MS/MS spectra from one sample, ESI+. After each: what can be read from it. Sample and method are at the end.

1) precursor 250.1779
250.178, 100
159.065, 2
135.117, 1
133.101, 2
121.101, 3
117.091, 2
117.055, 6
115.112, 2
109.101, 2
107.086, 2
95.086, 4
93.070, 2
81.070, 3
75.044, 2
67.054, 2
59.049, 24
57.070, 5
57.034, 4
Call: Tentatively 13-aminotridec-8-enoic acid, NCCCCC=CCCCCCCC(=O)O or a related isomer (C13H25NO2, [M+Na]+). Class: Fatty Acyls. This ion alone may not settle the call. Retention time: 5.4 min.
Peak assignments: 57.034 C3H5O+ | 57.070 C4H9+ | 59.049 C3H7O+ | 67.054 C5H7+ | 75.044 C3H7O2+ | 81.070 C6H9+ | 93.070 C7H9+ | 95.086 C7H11+ | 107.086 C8H11+ | 109.101 C8H13+ | 115.112 C7H15O+ | 117.091 C6H13O2+ | 121.101 C9H13+ | 133.101 C10H13+ | 135.117 C10H15+ | 250.178 precursor

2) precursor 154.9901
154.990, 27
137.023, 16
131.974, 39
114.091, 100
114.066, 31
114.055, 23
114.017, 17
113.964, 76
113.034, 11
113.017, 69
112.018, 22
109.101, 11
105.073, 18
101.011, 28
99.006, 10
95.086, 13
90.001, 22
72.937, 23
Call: No annotation. Retention time: 5.4 min.

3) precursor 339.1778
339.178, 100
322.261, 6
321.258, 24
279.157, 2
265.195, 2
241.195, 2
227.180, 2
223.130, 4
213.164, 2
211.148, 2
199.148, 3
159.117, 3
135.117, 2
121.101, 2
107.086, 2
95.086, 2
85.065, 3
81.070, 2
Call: Best ion formula, uncertain: C16H28NaO6+. A better scan would help confirm this. Retention time: 5.5 min.

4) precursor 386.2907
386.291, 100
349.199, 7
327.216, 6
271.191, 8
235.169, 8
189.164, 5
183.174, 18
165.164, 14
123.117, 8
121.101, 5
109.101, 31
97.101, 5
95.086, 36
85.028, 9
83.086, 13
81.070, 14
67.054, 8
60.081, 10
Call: Likely formula C21H39NO5 ([M+H]+, ion C21H40NO5+). Retention time: 5.4 min.
Peak assignments: 60.081 C3H10N+ | 67.054 C5H7+ | 81.070 C6H9+ | 83.086 C6H11+ | 85.028 C4H5O2+ | 95.086 C7H11+ | 97.101 C7H13+ | 109.101 C8H13+ | 121.101 C9H13+ | 123.117 C9H15+ | 165.164 C12H21+ | 183.174 C12H23O+ | 189.164 C14H21+ | 271.191 C15H27O4+ | 327.216 C18H31O5+ loss of C3H9N | 386.291 precursor

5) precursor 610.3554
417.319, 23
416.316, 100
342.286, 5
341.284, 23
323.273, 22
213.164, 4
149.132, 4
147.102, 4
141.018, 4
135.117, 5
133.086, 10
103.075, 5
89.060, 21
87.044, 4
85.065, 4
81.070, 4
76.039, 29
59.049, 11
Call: Tentatively CC(CCC(=O)NCC(=O)O)C1CCC2C3CCC4CC(OC5OC(C(=O)O)C(O)C(O)C5O)CCC4(C)C3CCC12C or a related isomer (C32H51NO10, [M+H]+). Class: Steroids and steroid derivatives. Retention time: 5.5 min.
Peak assignments: 59.049 C3H7O+ | 76.039 C2H6NO2+ | 85.065 C5H9O+ | 89.060 C4H9O2+ | 103.075 C5H11O2+ | 133.086 C6H13O3+ | 135.117 C10H15+ | 147.102 C7H15O3+ | 323.273 C24H35+ | 341.284 C24H37O+ | 416.316 C26H42NO3+
Possible structures for C32H51NO10 [M+H]+ (probability): CC(CCC(=O)NCC(=O)O)C1CCC2C3CCC4CC(OC5OC(C(=O)O)C(O)C(O)C5O)CCC4(C)C3CCC12C (33%) | CC(CCC(=O)NCC(=O)O)C1CCC2C3CCC4CC(OC(=O)C(O)C(O)C(O)C(O)C=O)CCC4(C)C3CCC12C (in silico) (4%) | none of these (63%)

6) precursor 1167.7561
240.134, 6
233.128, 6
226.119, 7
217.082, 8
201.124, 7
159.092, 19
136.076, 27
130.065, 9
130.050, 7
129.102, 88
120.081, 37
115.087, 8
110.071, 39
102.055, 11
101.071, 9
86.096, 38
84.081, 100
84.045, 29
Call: By mass alone: 159.092 C10H11N2+, 136.076 C8H10NO+, 130.065 C9H8N+, 130.050 C5H8NO3+, 129.102 C6H13N2O+, 120.081 C8H10N+, 115.087 C5H11N2O+, 110.071 C5H8N3+, 102.055 C4H8NO2+, 101.071 C4H9N2O+, 86.096 C5H12N+, 84.081 C5H10N+, 84.045 C4H6NO+. Possible markers: 159.092 (tryptophan immonium), 136.076 (tyrosine immonium), 120.081 (phenylalanine immonium). Retention time: 5.3 min.

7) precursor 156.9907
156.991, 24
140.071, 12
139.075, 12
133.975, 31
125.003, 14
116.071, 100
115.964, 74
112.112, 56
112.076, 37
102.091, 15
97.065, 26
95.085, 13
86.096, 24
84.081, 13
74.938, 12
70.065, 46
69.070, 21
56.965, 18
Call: No confident match or formula. Retention time: 5.6 min.

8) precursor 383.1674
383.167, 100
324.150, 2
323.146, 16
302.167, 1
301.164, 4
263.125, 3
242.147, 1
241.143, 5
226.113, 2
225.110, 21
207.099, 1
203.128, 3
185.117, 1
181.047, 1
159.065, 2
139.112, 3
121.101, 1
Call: Best ion formula, uncertain: C17H28NaO8+. Retention time: 5.5 min.
Peak assignments: 121.101 C9H13+ | 139.112 C9H15O+ | 159.065 C7H11O4+ | 181.047 C7H10NaO4+ | 203.128 C10H19O4+ | 207.099 C10H16NaO3+ | 225.110 C10H18NaO4+ | 241.143 C13H21O4+ | 263.125 C13H20NaO4+ | 301.164 C15H25O6+ loss of C2H3NaO2 | 323.146 C15H24NaO6+ loss of C2H4O2 | 383.167 precursor

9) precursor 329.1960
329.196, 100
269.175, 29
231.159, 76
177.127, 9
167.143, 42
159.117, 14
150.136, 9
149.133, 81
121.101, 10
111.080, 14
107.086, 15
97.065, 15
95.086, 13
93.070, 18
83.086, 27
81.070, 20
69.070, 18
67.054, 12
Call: Best ion formula, uncertain: C17H29O6+. Retention time: 5.4 min.
Peak assignments: 67.054 C5H7+ | 69.070 C5H9+ | 81.070 C6H9+ | 83.086 C6H11+ | 93.070 C7H9+ | 95.086 C7H11+ | 97.065 C6H9O+ | 107.086 C8H11+ | 111.080 C7H11O+ | 121.101 C9H13+ | 149.133 C11H17+ | 159.117 C12H15+ | 167.143 C11H19O+ | 177.127 C12H17O+ | 231.159 C12H23O4+ loss of C5H6O2 | 269.175 C15H25O4+ loss of C2H4O2 | 329.196 precursor

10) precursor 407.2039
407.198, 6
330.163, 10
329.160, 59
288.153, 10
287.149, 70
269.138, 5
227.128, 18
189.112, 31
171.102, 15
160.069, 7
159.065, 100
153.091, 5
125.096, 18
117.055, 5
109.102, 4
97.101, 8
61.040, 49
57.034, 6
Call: By mass alone: 171.102 C9H15O3+, 159.065 C7H11O4+, 125.096 C8H13O+, 97.101 C7H13+, 57.034 C3H5O+. Retention time: 5.2 min.

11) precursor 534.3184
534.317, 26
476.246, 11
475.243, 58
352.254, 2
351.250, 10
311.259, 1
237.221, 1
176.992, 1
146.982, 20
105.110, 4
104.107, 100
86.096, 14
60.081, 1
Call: Tentatively the lipid LPC 16:0;O (C24H50NO8P, [M+Na]+). Retention time: 5.2 min.
Peak assignments: 86.096 C5H12N+ | 104.107 C5H14NO+ | 146.982 C2H5NaO4P+ | 351.250 C19H36NaO4+ | 475.243 C21H41NaO8P+ loss of C3H9N | 534.317 precursor

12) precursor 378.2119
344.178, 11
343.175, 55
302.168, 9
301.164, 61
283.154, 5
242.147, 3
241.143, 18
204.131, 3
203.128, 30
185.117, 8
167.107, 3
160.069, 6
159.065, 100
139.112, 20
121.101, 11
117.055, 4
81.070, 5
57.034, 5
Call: Best ion formula, uncertain: C17H32NO8+. Retention time: 5.5 min.
Peak assignments: 57.034 C3H5O+ | 81.070 C6H9+ | 121.101 C9H13+ | 139.112 C9H15O+ | 159.065 C7H11O4+ | 185.117 C10H17O3+ | 203.128 C10H19O4+ | 241.143 C13H21O4+ | 283.154 C15H23O5+ loss of C2H9NO3 | 301.164 C15H25O6+ loss of C2H7NO2 | 343.175 C17H27O7+ loss of H2O + NH3

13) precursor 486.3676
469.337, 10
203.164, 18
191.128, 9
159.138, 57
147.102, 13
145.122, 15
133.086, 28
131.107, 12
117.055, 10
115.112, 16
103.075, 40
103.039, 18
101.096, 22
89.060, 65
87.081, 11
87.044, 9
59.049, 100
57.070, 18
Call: By mass alone: 159.138 C9H19O2+, 147.102 C7H15O3+, 145.122 C8H17O2+, 133.086 C6H13O3+, 131.107 C7H15O2+, 117.055 C5H9O3+, 115.112 C7H15O+, 103.075 C5H11O2+, 103.039 C4H7O3+, 101.096 C6H13O+, 89.060 C4H9O2+, 87.081 C5H11O+, 87.044 C4H7O2+, 59.049 C3H7O+, 57.070 C4H9+. Possible markers: 133.086 (polyethylene glycol unit), 89.060 (polyethylene glycol unit). Retention time: 5.4 min.

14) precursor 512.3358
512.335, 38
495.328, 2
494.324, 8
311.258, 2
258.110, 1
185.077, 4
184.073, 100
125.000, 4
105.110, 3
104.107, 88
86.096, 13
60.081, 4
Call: Tentatively the lipid LPC 16:0;O (C24H50NO8P, [M+H]+). Retention time: 5.2 min.
Peak assignments: 60.081 C3H10N+ | 86.096 C5H12N+ | 104.107 C5H14NO+ | 125.000 C2H6O4P+ | 184.073 C5H15NO4P+ | 494.324 C24H49NO7P+ loss of H2O | 512.335 precursor

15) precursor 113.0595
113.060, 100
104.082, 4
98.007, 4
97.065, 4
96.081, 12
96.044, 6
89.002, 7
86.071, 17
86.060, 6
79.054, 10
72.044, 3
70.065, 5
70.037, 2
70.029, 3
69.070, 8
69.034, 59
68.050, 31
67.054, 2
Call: Ion formula C6H9O2+; adduct and structure open. May be an in-source fragment. Retention time: 5.5 min.

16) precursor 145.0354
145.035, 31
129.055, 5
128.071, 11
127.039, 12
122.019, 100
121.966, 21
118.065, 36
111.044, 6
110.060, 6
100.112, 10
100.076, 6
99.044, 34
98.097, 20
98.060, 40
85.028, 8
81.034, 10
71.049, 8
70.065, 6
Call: By mass alone: 99.044 C5H7O2+, 85.028 C4H5O2+, 81.034 C5H5O+, 71.049 C4H7O+. Retention time: 5.4 min.

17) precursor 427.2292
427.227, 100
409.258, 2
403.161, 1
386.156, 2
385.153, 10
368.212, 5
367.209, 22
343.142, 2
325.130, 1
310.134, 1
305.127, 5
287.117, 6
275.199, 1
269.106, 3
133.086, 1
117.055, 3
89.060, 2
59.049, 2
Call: Losses from the precursor: C2H4O2 to 367.209. By mass alone: 133.086 C6H13O3+, 117.055 C5H9O3+, 89.060 C4H9O2+, 59.049 C3H7O+. Retention time: 5.4 min.

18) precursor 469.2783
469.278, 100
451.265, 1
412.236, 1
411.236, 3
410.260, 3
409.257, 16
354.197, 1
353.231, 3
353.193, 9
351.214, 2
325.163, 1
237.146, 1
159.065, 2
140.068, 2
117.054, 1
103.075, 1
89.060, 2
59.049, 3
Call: Likely formula C23H42O8 ([M+Na]+, ion C23H42NaO8+). A better scan would help confirm this. Retention time: 5.5 min.
Peak assignments: 59.049 C3H7O+ | 89.060 C4H9O2+ | 103.075 C5H11O2+ | 117.054 C5H9O3+ | 159.065 C7H11O4+ | 237.146 C12H22NaO3+ | 325.163 C15H26NaO6+ | 351.214 C18H32NaO5+ | 353.193 C17H30NaO6+ | 409.257 C21H38NaO6+ loss of C2H4O2 | 451.265 C23H40NaO7+ loss of H2O | 469.278 precursor

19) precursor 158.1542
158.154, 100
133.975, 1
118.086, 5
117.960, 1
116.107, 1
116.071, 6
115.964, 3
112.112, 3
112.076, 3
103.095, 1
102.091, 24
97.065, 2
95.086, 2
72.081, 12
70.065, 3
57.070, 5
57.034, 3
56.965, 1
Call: Likely formula C9H19NO ([M+H]+, ion C9H20NO+). Retention time: 5.2 min.
Peak assignments: 57.034 C3H5O+ | 57.070 C4H9+ | 70.065 C4H8N+ loss of C5H12O | 72.081 C4H10N+ loss of C5H10O | 95.086 C7H11+ loss of C2H9NO | 102.091 C5H12NO+ loss of C4H8 | 112.112 C7H14N+ loss of C2H6O | 116.107 C6H14NO+ loss of C3H6 | 158.154 precursor

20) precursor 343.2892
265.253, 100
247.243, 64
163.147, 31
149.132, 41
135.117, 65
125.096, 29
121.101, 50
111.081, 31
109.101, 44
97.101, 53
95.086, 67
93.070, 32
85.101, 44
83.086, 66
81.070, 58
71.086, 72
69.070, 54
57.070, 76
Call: By mass alone: 135.117 C10H15+, 125.096 C8H13O+, 121.101 C9H13+, 111.081 C7H11O+, 109.101 C8H13+, 97.101 C7H13+, 95.086 C7H11+, 93.070 C7H9+, 85.101 C6H13+, 83.086 C6H11+, 81.070 C6H9+, 71.086 C5H11+, 69.070 C5H9+, 57.070 C4H9+. Retention time: 5.2 min.

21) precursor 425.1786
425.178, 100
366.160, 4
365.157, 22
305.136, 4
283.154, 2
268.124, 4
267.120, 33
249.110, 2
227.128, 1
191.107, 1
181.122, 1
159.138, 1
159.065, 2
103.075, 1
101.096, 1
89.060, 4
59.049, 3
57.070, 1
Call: Formula candidates: C19H30NaO9+, score 0.20. Losses from the precursor: C2H4O2 to 365.157. By mass alone: 89.060 C4H9O2+, 59.049 C3H7O+. Retention time: 5.3 min.

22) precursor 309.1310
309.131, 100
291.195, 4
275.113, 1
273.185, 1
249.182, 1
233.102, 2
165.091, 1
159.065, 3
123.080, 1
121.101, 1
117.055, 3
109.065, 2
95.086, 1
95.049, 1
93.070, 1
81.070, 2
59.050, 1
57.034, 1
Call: Best ion formula, uncertain: C14H22NaO6+. This ion alone may not settle the call. Retention time: 5.4 min.
Peak assignments: 57.034 C3H5O+ | 59.050 C3H7O+ | 81.070 C6H9+ | 93.070 C7H9+ | 95.049 C6H7O+ | 95.086 C7H11+ | 109.065 C7H9O+ | 117.055 C5H9O3+ | 121.101 C9H13+ | 123.080 C8H11O+ | 159.065 C7H11O4+ | 165.091 C10H13O2+ | 233.102 C10H17O6+ loss of C4H5Na | 309.131 precursor

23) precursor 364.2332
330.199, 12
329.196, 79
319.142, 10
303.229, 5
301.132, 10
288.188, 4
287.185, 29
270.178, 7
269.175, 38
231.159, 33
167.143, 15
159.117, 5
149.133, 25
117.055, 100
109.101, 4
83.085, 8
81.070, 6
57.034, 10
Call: Best ion formula, uncertain: C17H34NO7+. Retention time: 5.4 min.
Peak assignments: 57.034 C3H5O+ | 81.070 C6H9+ | 83.085 C6H11+ | 109.101 C8H13+ | 117.055 C5H9O3+ | 149.133 C11H17+ | 159.117 C12H15+ | 167.143 C11H19O+ | 231.159 C12H23O4+ | 269.175 C15H25O4+ loss of C2H9NO3 | 287.185 C15H27O5+ loss of C2H7NO2 | 329.196 C17H29O6+ loss of H2O + NH3

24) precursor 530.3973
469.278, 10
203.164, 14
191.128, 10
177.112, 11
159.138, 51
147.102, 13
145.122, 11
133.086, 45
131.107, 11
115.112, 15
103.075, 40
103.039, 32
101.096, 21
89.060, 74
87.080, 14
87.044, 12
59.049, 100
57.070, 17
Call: By mass alone: 159.138 C9H19O2+, 147.102 C7H15O3+, 145.122 C8H17O2+, 133.086 C6H13O3+, 131.107 C7H15O2+, 115.112 C7H15O+, 103.075 C5H11O2+, 103.039 C4H7O3+, 101.096 C6H13O+, 89.060 C4H9O2+, 87.080 C5H11O+, 87.044 C4H7O2+, 59.049 C3H7O+, 57.070 C4H9+. Possible markers: 133.086 (polyethylene glycol unit), 89.060 (polyethylene glycol unit). Retention time: 5.4 min.

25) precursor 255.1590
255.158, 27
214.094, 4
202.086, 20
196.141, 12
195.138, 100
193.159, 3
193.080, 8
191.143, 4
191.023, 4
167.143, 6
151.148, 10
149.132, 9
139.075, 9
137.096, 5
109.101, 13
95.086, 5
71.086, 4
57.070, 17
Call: Likely formula C14H22O4 ([M+H]+, ion C14H23O4+). Retention time: 5.4 min.
Peak assignments: 57.070 C4H9+ | 95.086 C7H11+ | 109.101 C8H13+ | 137.096 C9H13O+ | 139.075 C8H11O2+ | 149.132 C11H17+ | 151.148 C11H19+ | 167.143 C11H19O+ loss of C3H4O3 | 195.138 C12H19O2+ loss of C2H4O2 | 255.158 precursor

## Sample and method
Sample origin: Baboon
Mass spectrometer: Q Exactive
Preparation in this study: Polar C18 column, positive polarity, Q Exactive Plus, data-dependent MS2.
Study design: Untargeted LC-MS/MS profiling of baboon blood samples run in positive mode with a pooled QC.
Sample metadata: method: Polar C18, positive polarity, Q Exactive Plus, ddMS2; material: blood
Dataset: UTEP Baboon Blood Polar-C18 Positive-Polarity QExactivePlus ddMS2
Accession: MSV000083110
